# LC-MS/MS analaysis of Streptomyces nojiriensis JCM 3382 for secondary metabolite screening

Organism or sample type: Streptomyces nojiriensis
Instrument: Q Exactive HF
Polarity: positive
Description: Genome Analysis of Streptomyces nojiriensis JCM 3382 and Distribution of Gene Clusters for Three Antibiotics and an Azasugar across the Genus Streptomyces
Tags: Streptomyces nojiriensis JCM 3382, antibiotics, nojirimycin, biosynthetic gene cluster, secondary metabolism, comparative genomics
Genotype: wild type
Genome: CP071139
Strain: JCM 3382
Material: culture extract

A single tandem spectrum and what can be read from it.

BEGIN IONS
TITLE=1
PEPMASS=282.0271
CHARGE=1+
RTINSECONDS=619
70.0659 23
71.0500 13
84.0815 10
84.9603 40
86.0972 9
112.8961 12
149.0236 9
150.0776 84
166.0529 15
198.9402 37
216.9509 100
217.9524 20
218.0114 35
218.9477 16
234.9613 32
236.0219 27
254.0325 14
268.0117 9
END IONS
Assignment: Losses from the precursor: CO to 254.0325, CH2O2 to 236.0219, CH2O2 + H2O to 218.0114. Low-mass fragments fit 84.0815 C5H10N+.
